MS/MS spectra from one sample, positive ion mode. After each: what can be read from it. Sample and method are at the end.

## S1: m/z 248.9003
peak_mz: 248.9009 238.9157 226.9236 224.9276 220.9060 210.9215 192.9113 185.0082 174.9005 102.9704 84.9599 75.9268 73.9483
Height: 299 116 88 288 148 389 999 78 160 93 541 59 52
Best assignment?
Likely inorganic or metal-containing ion. (p = 0.80). Elutes at 0.2 min.

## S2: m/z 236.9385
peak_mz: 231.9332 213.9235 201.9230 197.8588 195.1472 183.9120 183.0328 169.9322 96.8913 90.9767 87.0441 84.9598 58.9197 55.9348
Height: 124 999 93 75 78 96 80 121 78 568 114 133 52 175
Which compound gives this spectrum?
Likely inorganic or metal-containing ion. (p = 0.80). Elutes at 0.2 min.

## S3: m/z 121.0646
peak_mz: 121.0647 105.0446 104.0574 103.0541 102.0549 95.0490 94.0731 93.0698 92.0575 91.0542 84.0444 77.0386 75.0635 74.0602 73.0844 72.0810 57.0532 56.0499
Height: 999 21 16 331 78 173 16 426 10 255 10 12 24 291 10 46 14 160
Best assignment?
The ion is C8H9O+. This scan alone may not settle the call. (p = 0.98). Elutes at 0.3 min.
Assigned peaks: 121.0647 C8H9O+ precursor; 103.0541 C8H7+ (H2O lost); 95.0490 C6H7O+ (C2H2 lost); 93.0698 C7H9+ (CO lost); 91.0542 C7H7+ (CH2O lost)

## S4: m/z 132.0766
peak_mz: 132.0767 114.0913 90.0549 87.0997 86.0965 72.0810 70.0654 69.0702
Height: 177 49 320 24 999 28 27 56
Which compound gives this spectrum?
The ion is C4H10N3O2+. Much of the strong signal is not assigned to this ion. Elutes at 0.3 min.

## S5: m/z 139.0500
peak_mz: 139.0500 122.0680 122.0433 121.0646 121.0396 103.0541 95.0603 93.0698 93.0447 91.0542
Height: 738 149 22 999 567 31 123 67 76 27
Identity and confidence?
The ion is C6H7N2O2+. This scan alone may not settle the call. Elutes at 0.3 min.

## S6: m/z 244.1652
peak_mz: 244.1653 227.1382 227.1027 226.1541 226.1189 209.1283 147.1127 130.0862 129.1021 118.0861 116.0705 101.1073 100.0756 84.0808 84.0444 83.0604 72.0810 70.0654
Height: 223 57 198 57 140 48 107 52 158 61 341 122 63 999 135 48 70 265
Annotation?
Tentatively Lysylproline, NCCCCC(N)C(=O)N1CCCC1C(=O)O or a related isomer (C11H21N3O3, [M+H]+). Class: Carboxylic acids and derivatives. (p = 0.66). Elutes at 0.3 min.
Ranked candidates for C11H21N3O3 [M+H]+: 0.66 Lysylproline, NCCCCC(N)C(=O)N1CCCC1C(=O)O; 0.34 something else
Assigned peaks: 244.1653 C11H22N3O3+ precursor; 227.1382 C11H19N2O3+ (NH3 lost); 226.1541 C11H20N3O2+ (H2O lost); 209.1283 C11H17N2O2+ (H2O + NH3 lost); 147.1127 C6H15N2O2+ (C5H7NO lost); 130.0862 C6H12NO2+; 129.1021 C6H13N2O+; 118.0861 C5H12NO2+; 116.0705 C5H10NO2+; 101.1073 C5H13N2+; 100.0756 C5H10NO+; 84.0808 C5H10N+; 84.0444 C4H6NO+; 83.0604 C4H7N2+; 72.0810 C4H10N+; 70.0654 C4H8N+

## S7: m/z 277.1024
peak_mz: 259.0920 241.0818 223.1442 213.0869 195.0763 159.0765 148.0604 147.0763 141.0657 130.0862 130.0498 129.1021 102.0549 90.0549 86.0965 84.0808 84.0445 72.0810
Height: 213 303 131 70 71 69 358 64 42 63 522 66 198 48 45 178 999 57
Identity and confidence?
Tentatively Glu-glu, NC(CCC(=O)O)C(=O)NC(CCC(=O)O)C(=O)O or a related isomer (C10H16N2O7, [M+H]+). Class: Carboxylic acids and derivatives. (p = 0.62). Elutes at 0.3 min.
Ranked candidates for C10H16N2O7 [M+H]+: 0.62 Glu-glu, NC(CCC(=O)O)C(=O)NC(CCC(=O)O)C(=O)O; 0.03 .gamma.-Glutamyl-L-glutamic Acid, NC(CCC(=O)NC(CCC(=O)O)C(=O)O)C(=O)O; 0.35 something else
Assigned peaks: 259.0920 C10H15N2O6+ (H2O lost); 241.0818 C10H13N2O5+ (2 H2O lost); 213.0869 C9H13N2O4+ (CH2O2 + H2O lost); 195.0763 C9H11N2O3+ (CH6O4 lost); 159.0765 C6H11N2O3+; 148.0604 C5H10NO4+; 147.0763 C5H11N2O3+; 141.0657 C6H9N2O2+; 130.0862 C6H12NO2+; 130.0498 C5H8NO3+; 129.1021 C6H13N2O+; 102.0549 C4H8NO2+; 90.0549 C3H8NO2+; 86.0965 C5H12N+; 84.0808 C5H10N+; 84.0445 C4H6NO+; 72.0810 C4H10N+

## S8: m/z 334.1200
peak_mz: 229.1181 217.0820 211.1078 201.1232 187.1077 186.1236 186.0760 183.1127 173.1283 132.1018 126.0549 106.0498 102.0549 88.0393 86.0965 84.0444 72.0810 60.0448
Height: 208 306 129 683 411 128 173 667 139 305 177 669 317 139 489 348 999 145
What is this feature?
Small ions: 132.1018 C6H14NO2+, 126.0549 C6H8NO2+, 106.0498 C3H8NO3+, 102.0549 C4H8NO2+, 88.0393 C3H6NO2+, 86.0965 C5H12N+, 84.0444 C4H6NO+, 72.0810 C4H10N+, 60.0448 C2H6NO+. Often a marker: 86.0965 (leucine or isoleucine immonium), 84.0444 (glutamate or glutamine fragment); isomers are possible. Elutes at 0.3 min.

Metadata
Species: Homo sapiens
Mass spectrometer: Q Exactive
Preparation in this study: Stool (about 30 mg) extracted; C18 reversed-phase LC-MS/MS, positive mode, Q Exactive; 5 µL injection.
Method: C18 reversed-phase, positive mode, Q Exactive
Material: feces
Clinical group: inflammatory bowel disease
Project: SEED - Hyperbaric
